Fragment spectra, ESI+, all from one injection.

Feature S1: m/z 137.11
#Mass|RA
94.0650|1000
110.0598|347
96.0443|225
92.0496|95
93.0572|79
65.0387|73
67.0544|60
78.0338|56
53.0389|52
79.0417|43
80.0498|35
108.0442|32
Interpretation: No annotation. It comes off at 21.6 min.

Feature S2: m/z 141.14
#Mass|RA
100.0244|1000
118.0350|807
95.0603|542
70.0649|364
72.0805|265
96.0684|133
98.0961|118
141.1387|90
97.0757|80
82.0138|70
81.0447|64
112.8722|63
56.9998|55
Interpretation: Fragments with one fitting formula: 98.0961 C6H12N+, 97.0757 C5H9N2+, 72.0805 C4H10N+, 70.0649 C4H8N+. Possible markers: 70.0649 (proline immonium). It comes off at 21.5 min.

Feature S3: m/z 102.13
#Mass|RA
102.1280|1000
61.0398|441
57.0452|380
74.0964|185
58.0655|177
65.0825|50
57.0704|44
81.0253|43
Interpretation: Fragments with one fitting formula: 58.0655 C3H8N+. It comes off at 21.1 min.

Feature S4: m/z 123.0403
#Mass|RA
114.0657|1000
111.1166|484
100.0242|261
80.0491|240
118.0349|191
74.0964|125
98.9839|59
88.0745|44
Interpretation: Unknown. It comes off at 21.3 min.

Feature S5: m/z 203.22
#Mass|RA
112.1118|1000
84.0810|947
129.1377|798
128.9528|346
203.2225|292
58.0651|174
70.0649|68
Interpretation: No confident match or formula. It comes off at 21.6 min.

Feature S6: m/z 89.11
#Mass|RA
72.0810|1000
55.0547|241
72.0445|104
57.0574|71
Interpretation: Unknown. It comes off at 21.2 min.

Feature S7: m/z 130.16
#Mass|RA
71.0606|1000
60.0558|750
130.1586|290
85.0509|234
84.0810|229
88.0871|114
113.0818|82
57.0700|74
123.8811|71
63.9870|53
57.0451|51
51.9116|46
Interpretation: Fragments with one fitting formula: 57.0700 C4H9+. It comes off at 21.4 min.

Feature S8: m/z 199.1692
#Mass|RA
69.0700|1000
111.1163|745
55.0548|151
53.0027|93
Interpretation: Fragments with one fitting formula: 111.1163 C8H15+, 69.0700 C5H9+. It comes off at 21.2 min.

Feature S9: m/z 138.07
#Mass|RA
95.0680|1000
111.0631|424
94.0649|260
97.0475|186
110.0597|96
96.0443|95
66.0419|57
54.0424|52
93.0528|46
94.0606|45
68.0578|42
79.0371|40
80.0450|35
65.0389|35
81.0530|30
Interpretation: Unassigned. It comes off at 21.5 min.

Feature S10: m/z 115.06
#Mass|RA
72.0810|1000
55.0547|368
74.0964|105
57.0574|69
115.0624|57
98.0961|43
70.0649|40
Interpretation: Not annotated. It comes off at 21.5 min.

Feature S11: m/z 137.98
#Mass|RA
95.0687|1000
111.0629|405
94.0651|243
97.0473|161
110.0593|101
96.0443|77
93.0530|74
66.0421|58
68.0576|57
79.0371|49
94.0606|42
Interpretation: No annotation. It comes off at 21.5 min.

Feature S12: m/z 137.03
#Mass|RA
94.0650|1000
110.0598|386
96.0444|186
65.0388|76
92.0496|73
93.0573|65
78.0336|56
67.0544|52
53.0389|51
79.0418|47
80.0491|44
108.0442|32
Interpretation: Fragments with one fitting formula: 92.0496 C6H6N+, 78.0336 C5H4N+, 65.0388 C5H5+. It comes off at 21.4 min.

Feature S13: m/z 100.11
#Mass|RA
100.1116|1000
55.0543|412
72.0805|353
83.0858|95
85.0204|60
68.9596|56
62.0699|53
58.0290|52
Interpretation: Fragments with one fitting formula: 72.0805 C4H10N+. It comes off at 21.2 min.

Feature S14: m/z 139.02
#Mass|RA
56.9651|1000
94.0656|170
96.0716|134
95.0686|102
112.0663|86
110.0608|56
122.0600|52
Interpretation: Reads as inorganic or metal-containing ion. A better scan would help confirm this. Estimated probability 0.78. It comes off at 21.8 min.

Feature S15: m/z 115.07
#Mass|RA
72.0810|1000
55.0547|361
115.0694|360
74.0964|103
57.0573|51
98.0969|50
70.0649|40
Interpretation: Unknown. It comes off at 21.7 min.

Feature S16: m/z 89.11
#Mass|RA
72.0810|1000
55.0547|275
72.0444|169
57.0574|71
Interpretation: No confident match or formula. It comes off at 21.7 min.

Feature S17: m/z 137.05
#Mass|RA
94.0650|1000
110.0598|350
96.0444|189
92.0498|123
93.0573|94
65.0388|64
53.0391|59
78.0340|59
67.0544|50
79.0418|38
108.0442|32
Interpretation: Unknown. It comes off at 21.7 min.

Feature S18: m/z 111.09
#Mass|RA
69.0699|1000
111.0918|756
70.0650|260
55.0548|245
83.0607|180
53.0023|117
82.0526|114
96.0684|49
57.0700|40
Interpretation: Fragments with one fitting formula: 83.0607 C4H7N2+, 70.0650 C4H8N+, 69.0699 C5H9+. Possible markers: 70.0650 (proline immonium). It comes off at 21.3 min.

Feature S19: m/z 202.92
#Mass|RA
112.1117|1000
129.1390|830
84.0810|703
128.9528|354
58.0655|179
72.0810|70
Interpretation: No confident match or formula. It comes off at 21.6 min.

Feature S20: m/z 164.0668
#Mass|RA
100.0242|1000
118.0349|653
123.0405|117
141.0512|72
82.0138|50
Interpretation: Likely magnesium adduct ion: MgC6H10N3O+. Estimated probability 0.56. It comes off at 21.1 min.

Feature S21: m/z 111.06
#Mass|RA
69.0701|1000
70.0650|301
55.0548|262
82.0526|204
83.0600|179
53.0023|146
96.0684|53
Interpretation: Not annotated. It comes off at 21.3 min.

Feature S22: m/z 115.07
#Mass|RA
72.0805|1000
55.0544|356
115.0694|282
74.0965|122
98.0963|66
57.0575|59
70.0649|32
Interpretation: No annotation. It comes off at 21.3 min.

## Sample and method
Source: Homo sapiens
Acquired on: Q Exactive
Study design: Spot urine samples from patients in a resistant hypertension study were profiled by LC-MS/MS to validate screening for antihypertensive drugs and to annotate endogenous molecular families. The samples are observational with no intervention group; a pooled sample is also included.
Sample metadata: method: pHILIC, Q Exactive, positive mode MS/MS; material: urine; extract: chloroform/methanol/water (1:3:1); clinical group: resistant hypertension patients; smoking: NonSmoker
Study: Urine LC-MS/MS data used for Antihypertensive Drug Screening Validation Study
